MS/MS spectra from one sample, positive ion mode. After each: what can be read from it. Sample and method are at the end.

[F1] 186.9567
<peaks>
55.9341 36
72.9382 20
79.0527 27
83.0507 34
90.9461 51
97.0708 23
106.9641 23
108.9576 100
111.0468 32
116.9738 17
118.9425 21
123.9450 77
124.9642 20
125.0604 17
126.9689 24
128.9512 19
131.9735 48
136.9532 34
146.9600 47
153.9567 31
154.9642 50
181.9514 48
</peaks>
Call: Likely inorganic or metal-containing ion. Observed at 1.1 min.

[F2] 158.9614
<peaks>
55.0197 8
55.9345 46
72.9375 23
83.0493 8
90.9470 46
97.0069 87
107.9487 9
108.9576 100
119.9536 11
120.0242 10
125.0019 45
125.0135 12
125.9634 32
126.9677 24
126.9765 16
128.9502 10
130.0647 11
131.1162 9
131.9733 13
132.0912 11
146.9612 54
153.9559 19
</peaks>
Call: Likely inorganic or metal-containing ion. Observed at 1.0 min.

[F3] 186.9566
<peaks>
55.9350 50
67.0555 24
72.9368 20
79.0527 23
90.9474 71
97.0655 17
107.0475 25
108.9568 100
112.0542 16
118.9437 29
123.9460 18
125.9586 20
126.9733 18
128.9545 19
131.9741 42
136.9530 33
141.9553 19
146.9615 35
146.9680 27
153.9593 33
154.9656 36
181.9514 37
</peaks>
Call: Likely inorganic or metal-containing ion. Observed at 1.1 min.

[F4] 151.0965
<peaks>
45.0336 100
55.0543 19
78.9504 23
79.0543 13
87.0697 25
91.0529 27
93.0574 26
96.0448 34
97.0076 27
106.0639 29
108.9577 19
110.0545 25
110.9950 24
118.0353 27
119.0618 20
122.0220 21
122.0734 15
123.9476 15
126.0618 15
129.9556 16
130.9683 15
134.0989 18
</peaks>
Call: The ion is C6H15O4+. Some main peaks are unassigned, so the spectrum may be mixed. Observed at 1.0 min.

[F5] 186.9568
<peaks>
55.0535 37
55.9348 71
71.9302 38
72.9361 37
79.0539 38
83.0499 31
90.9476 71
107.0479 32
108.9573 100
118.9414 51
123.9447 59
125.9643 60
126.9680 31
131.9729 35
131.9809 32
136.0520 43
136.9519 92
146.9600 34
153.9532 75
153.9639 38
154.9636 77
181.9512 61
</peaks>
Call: Likely inorganic or metal-containing ion. Observed at 1.1 min.

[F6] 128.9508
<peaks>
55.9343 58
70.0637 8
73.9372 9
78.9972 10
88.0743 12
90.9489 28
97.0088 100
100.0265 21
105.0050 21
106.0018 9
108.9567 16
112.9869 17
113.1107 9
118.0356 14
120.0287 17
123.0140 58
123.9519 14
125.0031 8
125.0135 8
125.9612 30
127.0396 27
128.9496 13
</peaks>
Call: Tentative composition C2H3Cl2O2+. This scan alone may not settle the call. Some main peaks are unassigned, so the spectrum may be mixed. Observed at 0.6 min.

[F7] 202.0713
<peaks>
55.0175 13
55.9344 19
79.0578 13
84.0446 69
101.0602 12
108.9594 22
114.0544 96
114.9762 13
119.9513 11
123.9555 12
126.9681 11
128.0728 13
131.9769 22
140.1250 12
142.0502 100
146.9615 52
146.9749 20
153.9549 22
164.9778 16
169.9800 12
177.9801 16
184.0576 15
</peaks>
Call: The ion is C8H12NO5+. Some main peaks are unassigned, so the spectrum may be mixed. Observed at 1.0 min.

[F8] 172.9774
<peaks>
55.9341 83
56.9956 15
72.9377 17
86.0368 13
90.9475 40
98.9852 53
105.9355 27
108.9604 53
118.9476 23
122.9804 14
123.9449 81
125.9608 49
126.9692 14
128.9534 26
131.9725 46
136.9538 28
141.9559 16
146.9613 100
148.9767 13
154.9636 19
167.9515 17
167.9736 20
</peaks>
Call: Likely inorganic or metal-containing ion. Observed at 0.9 min.

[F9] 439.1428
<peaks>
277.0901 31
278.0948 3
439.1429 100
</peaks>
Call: Ion C15H28NaO13+, likely [M+Na]+ of C15H28O13; structure open. Likely class: Glycerolipids. This scan alone may not settle the call. Observed at 0.7 min.
Annotated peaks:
- 277.0901 = C9H18NaO8+
- 439.1429 = C15H28NaO13+ (precursor)

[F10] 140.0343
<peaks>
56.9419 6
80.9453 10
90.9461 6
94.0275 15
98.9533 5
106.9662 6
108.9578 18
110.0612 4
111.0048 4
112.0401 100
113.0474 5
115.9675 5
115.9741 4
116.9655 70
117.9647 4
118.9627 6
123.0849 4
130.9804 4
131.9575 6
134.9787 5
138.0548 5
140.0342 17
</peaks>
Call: Ion C6H6NO3+, likely [M+H]+ of C6H5NO3; structure open. Observed at 1.1 min.

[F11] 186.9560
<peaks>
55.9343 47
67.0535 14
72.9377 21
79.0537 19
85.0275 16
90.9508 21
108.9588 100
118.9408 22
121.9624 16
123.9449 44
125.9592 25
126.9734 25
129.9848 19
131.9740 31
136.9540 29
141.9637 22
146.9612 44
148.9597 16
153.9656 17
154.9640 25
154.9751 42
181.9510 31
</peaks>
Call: Likely inorganic or metal-containing ion. Observed at 1.1 min.

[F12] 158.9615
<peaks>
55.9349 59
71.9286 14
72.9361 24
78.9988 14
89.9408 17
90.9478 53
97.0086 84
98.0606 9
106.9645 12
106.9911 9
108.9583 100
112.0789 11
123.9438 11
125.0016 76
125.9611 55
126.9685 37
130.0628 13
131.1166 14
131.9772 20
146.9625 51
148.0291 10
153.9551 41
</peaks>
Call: Likely inorganic or metal-containing ion. Observed at 1.1 min.

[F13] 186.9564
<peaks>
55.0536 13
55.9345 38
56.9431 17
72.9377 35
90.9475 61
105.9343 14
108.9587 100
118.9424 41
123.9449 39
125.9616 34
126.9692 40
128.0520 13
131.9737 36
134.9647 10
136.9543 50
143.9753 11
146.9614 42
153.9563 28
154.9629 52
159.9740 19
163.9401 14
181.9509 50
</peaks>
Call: Likely inorganic or metal-containing ion. Observed at 0.6 min.

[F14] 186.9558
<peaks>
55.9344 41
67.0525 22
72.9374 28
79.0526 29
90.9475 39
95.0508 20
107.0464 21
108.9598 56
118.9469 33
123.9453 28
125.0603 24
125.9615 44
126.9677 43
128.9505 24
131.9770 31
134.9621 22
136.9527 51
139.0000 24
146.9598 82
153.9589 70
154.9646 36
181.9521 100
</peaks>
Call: Likely inorganic or metal-containing ion. Observed at 1.1 min.

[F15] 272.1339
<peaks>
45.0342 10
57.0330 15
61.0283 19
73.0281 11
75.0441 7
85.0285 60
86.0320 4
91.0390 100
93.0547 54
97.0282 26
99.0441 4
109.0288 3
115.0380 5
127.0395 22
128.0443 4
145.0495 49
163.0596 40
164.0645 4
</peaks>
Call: Tentatively 2-(alpha-galactosyl)glycerol, OCC(CO)OC1OC(CO)C(O)C(O)C1O or a related isomer (C9H18O8, [M+NH4]+). Likely class: Glycerolipids. Observed at 0.8 min.
Candidates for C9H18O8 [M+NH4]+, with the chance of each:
- 2-(alpha-galactosyl)glycerol, OCC(CO)OC1OC(CO)C(O)C(O)C1O (60%)
- OCC(O)COC1OC(CO)C(O)C(O)C1O (19%)
- none of these (21%)
Annotated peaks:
- 45.0342 = C2H5O+
- 57.0330 = C3H5O+
- 61.0283 = C2H5O2+
- 73.0281 = C3H5O2+
- 75.0441 = C3H7O2+
- 85.0285 = C4H5O2+
- 91.0390 = C3H7O3+
- 93.0547 = C3H9O3+
- 97.0282 = C5H5O2+
- 99.0441 = C5H7O2+
- 127.0395 = C6H7O3+
- 145.0495 = C6H9O4+
- 163.0596 = C6H11O5+

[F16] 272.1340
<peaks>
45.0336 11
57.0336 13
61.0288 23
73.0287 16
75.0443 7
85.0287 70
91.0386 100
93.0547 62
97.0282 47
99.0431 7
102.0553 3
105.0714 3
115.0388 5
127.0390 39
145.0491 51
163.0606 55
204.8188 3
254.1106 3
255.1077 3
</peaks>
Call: Tentatively 2-(alpha-galactosyl)glycerol, OCC(CO)OC1OC(CO)C(O)C(O)C1O or a related isomer (C9H18O8, [M+NH4]+). Likely class: Glycerolipids. Observed at 0.8 min.
Candidates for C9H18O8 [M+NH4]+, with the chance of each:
- 2-(alpha-galactosyl)glycerol, OCC(CO)OC1OC(CO)C(O)C(O)C1O (60%)
- OCC(O)COC1OC(CO)C(O)C(O)C1O (19%)
- none of these (21%)
Annotated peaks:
- 45.0336 = C2H5O+
- 57.0336 = C3H5O+
- 61.0288 = C2H5O2+
- 73.0287 = C3H5O2+
- 75.0443 = C3H7O2+
- 85.0287 = C4H5O2+
- 91.0386 = C3H7O3+
- 93.0547 = C3H9O3+
- 97.0282 = C5H5O2+
- 115.0388 = C5H7O3+
- 127.0390 = C6H7O3+
- 145.0491 = C6H9O4+
- 163.0606 = C6H11O5+

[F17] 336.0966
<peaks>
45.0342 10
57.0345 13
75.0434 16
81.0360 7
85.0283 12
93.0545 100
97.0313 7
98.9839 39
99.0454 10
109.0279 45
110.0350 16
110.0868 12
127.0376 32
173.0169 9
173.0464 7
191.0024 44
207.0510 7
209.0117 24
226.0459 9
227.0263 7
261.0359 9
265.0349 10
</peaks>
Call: Tentatively O=S(=O)(O)CC1OC(OCC(O)CO)C(O)C(O)C1O or a related isomer (C9H18O10S, [M+NH4]+). Likely class: Glycerolipids. This scan alone may not settle the call. Observed at 0.9 min.
Candidates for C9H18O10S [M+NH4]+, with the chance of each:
- O=S(=O)(O)CC1OC(OCC(O)CO)C(O)C(O)C1O (62%)
- O=S(=O)(O)CC1OC(OC(CO)CO)C(O)C(O)C1O (8%)
- none of these (30%)
Annotated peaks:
- 45.0342 = C2H5O+
- 57.0345 = C3H5O+
- 75.0434 = C3H7O2+
- 85.0283 = C4H5O2+
- 93.0545 = C3H9O3+
- 109.0279 = C6H5O2+
- 207.0510 = C7H11O7+
- 209.0117 = C6H9O6S+

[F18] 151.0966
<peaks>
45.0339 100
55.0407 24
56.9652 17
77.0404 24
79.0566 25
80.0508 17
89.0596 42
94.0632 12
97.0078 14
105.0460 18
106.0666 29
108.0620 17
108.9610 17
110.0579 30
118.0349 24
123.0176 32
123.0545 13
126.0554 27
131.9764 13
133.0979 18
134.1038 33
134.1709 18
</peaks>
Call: The ion is C6H15O4+. Some main peaks are unassigned, so the spectrum may be mixed. Observed at 0.9 min.

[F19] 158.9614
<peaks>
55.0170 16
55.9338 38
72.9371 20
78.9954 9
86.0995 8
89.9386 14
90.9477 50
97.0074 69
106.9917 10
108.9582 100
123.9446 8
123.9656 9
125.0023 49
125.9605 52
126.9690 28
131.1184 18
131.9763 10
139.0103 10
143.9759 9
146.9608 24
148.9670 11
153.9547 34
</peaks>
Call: Likely inorganic or metal-containing ion. Observed at 1.0 min.

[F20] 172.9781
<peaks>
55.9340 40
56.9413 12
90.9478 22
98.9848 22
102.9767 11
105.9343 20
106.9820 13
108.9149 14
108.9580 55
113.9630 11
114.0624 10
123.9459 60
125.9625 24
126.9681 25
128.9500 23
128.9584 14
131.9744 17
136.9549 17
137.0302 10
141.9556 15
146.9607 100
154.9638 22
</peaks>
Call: Likely inorganic or metal-containing ion. Observed at 0.9 min.

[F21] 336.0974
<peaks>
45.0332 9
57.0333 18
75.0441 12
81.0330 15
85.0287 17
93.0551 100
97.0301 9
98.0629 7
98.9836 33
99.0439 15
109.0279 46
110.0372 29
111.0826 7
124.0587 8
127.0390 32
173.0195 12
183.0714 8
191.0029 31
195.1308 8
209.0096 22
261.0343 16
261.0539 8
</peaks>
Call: Tentatively O=S(=O)(O)CC1OC(OCC(O)CO)C(O)C(O)C1O or a related isomer (C9H18O10S, [M+NH4]+). Likely class: Glycerolipids. Observed at 0.9 min.
Candidates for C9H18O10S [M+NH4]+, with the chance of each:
- O=S(=O)(O)CC1OC(OCC(O)CO)C(O)C(O)C1O (62%)
- O=S(=O)(O)CC1OC(OC(CO)CO)C(O)C(O)C1O (9%)
- none of these (29%)
Annotated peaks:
- 45.0332 = C2H5O+
- 57.0333 = C3H5O+
- 75.0441 = C3H7O2+
- 81.0330 = C5H5O+
- 85.0287 = C4H5O2+
- 93.0551 = C3H9O3+
- 99.0439 = C5H7O2+
- 109.0279 = C6H5O2+
- 110.0372 = C6H6O2+•
- 127.0390 = C6H7O3+
- 191.0029 = C2H7O10+

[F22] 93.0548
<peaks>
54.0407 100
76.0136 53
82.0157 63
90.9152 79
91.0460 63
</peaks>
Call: Tentative composition C3H9O3+. Some main peaks are unassigned, so the spectrum may be mixed. Observed at 0.9 min.

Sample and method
Species: Dictyotales
MS platform: UHPLC-ESI-MS qTof
Preparation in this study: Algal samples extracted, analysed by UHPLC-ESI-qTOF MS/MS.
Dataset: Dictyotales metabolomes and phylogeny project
